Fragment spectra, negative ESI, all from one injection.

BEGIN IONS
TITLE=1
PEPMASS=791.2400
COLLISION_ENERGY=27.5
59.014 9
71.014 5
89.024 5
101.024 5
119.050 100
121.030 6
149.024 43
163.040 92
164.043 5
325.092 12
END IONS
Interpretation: Ion formula probably C37H43O19-. Estimated probability 0.59.
Assigned peaks: m/z 59.014 C2H3O2-; m/z 71.014 C3H3O2-; m/z 89.024 C3H5O3-; m/z 101.024 C4H5O3-; m/z 119.050 C8H7O-; m/z 121.030 C7H5O2-; m/z 149.024 C8H5O3-; m/z 163.040 C9H7O3-

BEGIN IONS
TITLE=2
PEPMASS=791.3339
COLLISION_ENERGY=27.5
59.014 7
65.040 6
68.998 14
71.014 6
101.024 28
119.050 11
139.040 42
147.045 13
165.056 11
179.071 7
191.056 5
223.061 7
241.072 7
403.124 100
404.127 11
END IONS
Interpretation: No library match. No confident formula. Low-mass fragments fit 139.040 C7H7O3-, 119.050 C8H7O-, 101.024 C4H5O3-, 71.014 C3H3O2-, 65.040 C5H5-, 59.014 C2H3O2-.

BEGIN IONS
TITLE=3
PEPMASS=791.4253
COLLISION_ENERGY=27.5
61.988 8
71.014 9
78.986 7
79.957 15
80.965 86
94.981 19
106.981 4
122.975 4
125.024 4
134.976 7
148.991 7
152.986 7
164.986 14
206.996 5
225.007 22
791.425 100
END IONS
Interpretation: Tentatively the lipid SQDG 30:3;O2 (C39H68O14S, [M-H]-). Estimated probability 0.56.
Assigned peaks: m/z 71.014 C3H3O2-; m/z 78.986 CH3O2S-; m/z 80.965 HO3S-; m/z 94.981 CH3O3S-; m/z 106.981 C2H3O3S-; m/z 122.975 C2H3O4S-; m/z 125.024 C6H5O3-; m/z 134.976 C3H3O4S-; m/z 148.991 C4H5O4S-; m/z 152.986 C3H5O5S-; m/z 164.986 C4H5O5S-; m/z 206.996 C6H7O6S-; m/z 225.007 C6H9O7S-; m/z 791.425 precursor

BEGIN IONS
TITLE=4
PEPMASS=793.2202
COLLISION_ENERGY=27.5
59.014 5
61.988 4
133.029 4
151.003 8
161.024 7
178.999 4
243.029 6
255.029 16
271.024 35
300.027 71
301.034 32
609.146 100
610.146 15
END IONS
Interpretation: Ion formula probably C36H41O20-.

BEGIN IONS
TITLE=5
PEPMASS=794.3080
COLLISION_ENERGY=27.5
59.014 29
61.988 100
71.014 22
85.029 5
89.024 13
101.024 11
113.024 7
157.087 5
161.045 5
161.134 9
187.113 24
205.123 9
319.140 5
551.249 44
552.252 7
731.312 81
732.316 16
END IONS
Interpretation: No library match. No confident formula. Low-mass fragments fit 161.134 C12H17-, 113.024 C5H5O3-, 101.024 C4H5O3-, 89.024 C3H5O3-, 85.029 C4H5O2-, 71.014 C3H3O2-, 59.014 C2H3O2-.

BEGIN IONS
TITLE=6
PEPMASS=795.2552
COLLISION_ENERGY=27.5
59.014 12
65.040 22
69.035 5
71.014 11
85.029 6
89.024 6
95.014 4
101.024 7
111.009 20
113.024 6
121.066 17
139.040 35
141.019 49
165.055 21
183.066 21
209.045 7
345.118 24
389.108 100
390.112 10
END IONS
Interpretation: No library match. No confident formula. Low-mass fragments fit 139.040 C7H7O3-, 121.066 C8H9O-, 113.024 C5H5O3-, 111.009 C5H3O3-, 101.024 C4H5O3-, 89.024 C3H5O3-, 85.029 C4H5O2-, 71.014 C3H3O2-, 69.035 C4H5O-, 65.040 C5H5-, 59.014 C2H3O2-.

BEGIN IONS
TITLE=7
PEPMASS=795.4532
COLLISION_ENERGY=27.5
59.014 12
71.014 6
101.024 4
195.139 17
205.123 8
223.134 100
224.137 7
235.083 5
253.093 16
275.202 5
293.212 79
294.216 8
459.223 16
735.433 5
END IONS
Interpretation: Ion formula probably C42H67O14-. Estimated probability 0.63.
Assigned peaks: m/z 59.014 C2H3O2-; m/z 71.014 C3H3O2-; m/z 101.024 C4H5O3-; m/z 195.139 C12H19O2-; m/z 205.123 C13H17O2-; m/z 223.134 C13H19O3-; m/z 235.083 C9H15O7-; m/z 253.093 C9H17O8-; m/z 275.202 C18H27O2-; m/z 293.212 C18H29O3-; m/z 459.223 C22H35O10-; m/z 735.433 C40H63O12-

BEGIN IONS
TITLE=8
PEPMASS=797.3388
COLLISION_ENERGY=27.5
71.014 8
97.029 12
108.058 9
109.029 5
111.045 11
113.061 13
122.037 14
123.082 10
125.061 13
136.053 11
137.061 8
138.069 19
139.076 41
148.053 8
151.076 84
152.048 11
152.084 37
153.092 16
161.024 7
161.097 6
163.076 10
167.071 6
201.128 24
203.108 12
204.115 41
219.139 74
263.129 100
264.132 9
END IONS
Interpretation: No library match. No confident formula. Low-mass fragments fit 161.097 C11H13O-, 125.061 C7H9O2-, 123.082 C8H11O-, 113.061 C6H9O2-, 111.045 C6H7O2-, 109.029 C6H5O2-, 97.029 C5H5O2-, 71.014 C3H3O2-.

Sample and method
Source given for the study: Forsythia viridissima
Mass spectrometer: Q Exactive
Dataset: Reference metabolome of Forsythia viridissima, several tissues, redundant spectra removed
